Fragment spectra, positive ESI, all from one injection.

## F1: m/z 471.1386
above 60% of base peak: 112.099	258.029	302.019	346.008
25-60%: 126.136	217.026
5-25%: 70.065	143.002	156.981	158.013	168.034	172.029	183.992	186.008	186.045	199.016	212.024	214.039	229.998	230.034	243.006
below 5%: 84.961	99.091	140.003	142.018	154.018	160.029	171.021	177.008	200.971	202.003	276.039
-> Probably not a sample metabolite as such: iron adduct ion, FeC14H34NO11Na+. Estimated probability 0.62. Elutes at 1.4 min. CE 35.

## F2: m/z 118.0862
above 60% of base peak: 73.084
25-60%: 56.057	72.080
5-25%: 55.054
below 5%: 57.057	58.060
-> Ion formula C5H12NO2+; adduct and structure open. Much of the strong signal is not assigned to this ion. Elutes at 1.4 min. CE 35.

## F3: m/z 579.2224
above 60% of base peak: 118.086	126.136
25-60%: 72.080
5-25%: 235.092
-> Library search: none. Formula: undetermined. Elutes at 1.4 min. CE 35.

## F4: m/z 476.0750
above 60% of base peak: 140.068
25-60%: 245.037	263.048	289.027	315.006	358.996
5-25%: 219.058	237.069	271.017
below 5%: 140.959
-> Ion formula probably C22H17F2KN5OS+. Another ion of the same compound would help confirm this. Estimated probability 0.52. Elutes at 1.4 min. CE 35.
Assigned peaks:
289.027: C14H7FKN4+ loss of C8H10FNOS
358.996: C19H8F2KNS+•

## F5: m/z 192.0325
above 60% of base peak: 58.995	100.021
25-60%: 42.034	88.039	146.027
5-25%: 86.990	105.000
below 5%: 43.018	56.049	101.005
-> [M+H]+ of C6H9NO4S; best candidate, uncertain: 2-methyl-1,3-thiazolidine-2,4-dicarboxylic acid, CC1(C(=O)O)NC(C(=O)O)CS1. Estimated probability 0.59. Elutes at 1.5 min. CE 35.
Possible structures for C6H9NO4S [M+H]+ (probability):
2-methyl-1,3-thiazolidine-2,4-dicarboxylic acid, CC1(C(=O)O)NC(C(=O)O)CS1, p=0.59
2-(carboxymethyl)-1,3-thiazolidine-4-carboxylic acid, O=C(O)CC1NC(C(=O)O)CS1, p=0.06
thiomorpholine-3,5-dicarboxylic acid, O=C(O)C1CSCC(C(=O)O)N1, p=0.06
thiomorpholine-2,5-dicarboxylic acid, O=C(O)C1CSC(C(=O)O)CN1, p=0.05
2-methyl-1,3-thiazolidine-2,5-dicarboxylic acid, CC1(C(=O)O)NCC(C(=O)O)S1, p=0.04
other, p=0.20
Assigned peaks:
42.034: C2H4N+ loss of C4H6O4S
56.049: C3H6N+ loss of C3H4O4S
58.995: C2H3S+ loss of C4H7NO4
86.990: C3H3OS+ loss of C3H7NO3
88.039: C3H6NO2+ loss of C3H4O2S
100.021: C4H6NS+ loss of C2H4O4
105.000: C3H5O2S+ loss of C3H5NO2
146.027: C5H8NO2S+ loss of CH2O2

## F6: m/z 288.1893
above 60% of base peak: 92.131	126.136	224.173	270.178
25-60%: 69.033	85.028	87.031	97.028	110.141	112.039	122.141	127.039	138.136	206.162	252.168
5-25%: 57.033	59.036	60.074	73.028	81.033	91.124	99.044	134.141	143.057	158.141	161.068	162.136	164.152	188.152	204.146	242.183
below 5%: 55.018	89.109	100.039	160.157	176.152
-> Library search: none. Formula: undetermined. Mass differences fit H2O to 270.178, 2 H2O to 252.168, CH2O2 + H2O to 224.173, C6H10O5 to 126.136. Elutes at 1.5 min. CE 35.

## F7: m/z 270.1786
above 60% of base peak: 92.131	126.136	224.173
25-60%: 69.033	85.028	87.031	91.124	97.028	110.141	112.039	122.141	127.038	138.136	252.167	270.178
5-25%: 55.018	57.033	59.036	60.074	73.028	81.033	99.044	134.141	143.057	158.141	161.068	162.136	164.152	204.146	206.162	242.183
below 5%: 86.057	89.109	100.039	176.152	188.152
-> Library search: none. Formula: undetermined. Mass differences fit H2O to 252.167, CH2O2 to 224.173, CH2O2 + H2O to 206.162, C5H8O4 to 138.136. Elutes at 1.5 min. CE 35.

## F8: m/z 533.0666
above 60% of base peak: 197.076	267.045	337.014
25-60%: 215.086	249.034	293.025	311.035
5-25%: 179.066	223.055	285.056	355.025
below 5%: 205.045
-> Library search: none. Tentative formulas, best first: C22H17N2O14+ (score 0.09, explains 91%). Elutes at 1.6 min. CE 35.

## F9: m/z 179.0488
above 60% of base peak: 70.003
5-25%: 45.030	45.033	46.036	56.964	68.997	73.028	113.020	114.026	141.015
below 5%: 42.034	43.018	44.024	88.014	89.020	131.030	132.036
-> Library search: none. Formula: undetermined. Elutes at 1.6 min. CE 35.

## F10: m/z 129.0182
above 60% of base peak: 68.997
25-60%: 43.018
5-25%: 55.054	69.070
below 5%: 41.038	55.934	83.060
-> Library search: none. Formula: undetermined. Mass differences fit C2H4O2 to 68.997, C3H2O3 to 43.018. Elutes at 1.6 min. CE 35.

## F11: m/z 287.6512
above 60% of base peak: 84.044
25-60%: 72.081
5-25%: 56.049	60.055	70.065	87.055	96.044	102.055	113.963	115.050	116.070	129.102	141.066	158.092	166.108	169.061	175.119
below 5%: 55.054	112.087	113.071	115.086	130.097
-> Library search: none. Formula: undetermined. Elutes at 1.6 min. CE 35.

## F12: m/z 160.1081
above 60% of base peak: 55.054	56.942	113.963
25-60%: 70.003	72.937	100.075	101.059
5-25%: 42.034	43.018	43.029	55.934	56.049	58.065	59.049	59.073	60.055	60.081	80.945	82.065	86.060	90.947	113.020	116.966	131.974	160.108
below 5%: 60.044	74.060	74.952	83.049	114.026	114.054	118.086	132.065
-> Ion formula probably C6H14N3O2+. The call may need more than this one scan. Estimated probability 0.84. Elutes at 1.6 min. CE 35.
Possible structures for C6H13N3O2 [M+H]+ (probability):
delta-guanidinovaleric acid, N=C(N)NCCCCC(=O)O, p=0.27
other, p=0.73
Assigned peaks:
42.034: C2H4N+ loss of C4H10N2O2
43.018: C2H3O+ loss of C4H11N3O
55.054: C4H7+ loss of C2H7N3O2
56.049: C3H6N+ loss of C3H8N2O2
58.065: C3H8N+ loss of C3H6N2O2
59.049: C3H7O+ loss of C3H7N3O
60.081: C3H10N+ loss of C3H4N2O2
74.060: C3H8NO+ loss of C3H6N2O
82.065: C5H8N+ loss of CH6N2O2
86.060: C4H8NO+ loss of C2H6N2O
100.075: C5H10NO+ loss of CH4N2O
101.059: C5H9O2+ loss of CH5N3
160.108: C6H14N3O2+ (precursor)

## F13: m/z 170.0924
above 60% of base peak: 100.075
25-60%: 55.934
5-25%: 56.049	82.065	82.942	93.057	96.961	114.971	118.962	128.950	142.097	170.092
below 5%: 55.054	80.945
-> Likely formula C7H11N3O2 ([M+H]+, ion C7H12N3O2+). Estimated probability 0.71. Elutes at 1.7 min. CE 35.
Assigned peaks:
55.054: C4H7+ loss of C3H5N3O2
56.049: C3H6N+ loss of C4H6N2O2
82.065: C5H8N+ loss of C2H4N2O2
100.075: C5H10NO+ loss of C2H2N2O
142.097: C6H12N3O+ loss of CO
170.092: C7H12N3O2+ (precursor)

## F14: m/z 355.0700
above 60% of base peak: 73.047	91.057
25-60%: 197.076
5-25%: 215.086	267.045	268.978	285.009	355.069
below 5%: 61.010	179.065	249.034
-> Likely siloxane background ion. Estimated probability 0.95. Elutes at 2.0 min. CE 35.

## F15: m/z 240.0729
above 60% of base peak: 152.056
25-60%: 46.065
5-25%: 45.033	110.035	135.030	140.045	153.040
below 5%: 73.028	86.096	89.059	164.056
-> [M+H]+ of C8H9N5O4; probably 9-Carboxymethoxymethylguanine, Nc1nc2c(ncn2COCC(=O)O)c(=O)[nH]1 or a near isomer. Estimated probability 0.77. Elutes at 2.0 min. CE 35.
Possible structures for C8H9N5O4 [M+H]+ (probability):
9-Carboxymethoxymethylguanine, Nc1nc2c(ncn2COCC(=O)O)c(=O)[nH]1, p=0.43
other, p=0.57
Assigned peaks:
45.033: C2H5O+ loss of C6H5N5O3
110.035: C4H4N3O+ loss of C4H6N2O3
135.030: C5H3N4O+ loss of C3H7NO3
140.045: C5H6N3O2+ loss of C3H4N2O2
152.056: C5H6N5O+ loss of C3H4O3
153.040: C5H5N4O2+ loss of C3H5NO2

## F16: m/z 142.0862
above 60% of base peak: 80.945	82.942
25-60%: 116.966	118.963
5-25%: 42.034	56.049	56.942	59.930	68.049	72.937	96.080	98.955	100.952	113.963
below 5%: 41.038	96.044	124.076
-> Ion formula C7H12NO2+; adduct and structure open. Possibly formed in the source. Much of the strong signal is not assigned to this ion. The spectrum may be mixed. Elutes at 2.3 min. CE 35.

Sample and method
Organism: Homo sapiens
Acquired on: Thermo Orbitrap Fusion Lumos Tribrid
Clinical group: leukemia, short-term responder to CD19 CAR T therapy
Material: bone marrow serum
Time: day 28 after CAR T infusion
Treatment: CD19 CAR T cell therapy
Method: reversed-phase positive
Sample: sample source: Bone marrow serum
Study: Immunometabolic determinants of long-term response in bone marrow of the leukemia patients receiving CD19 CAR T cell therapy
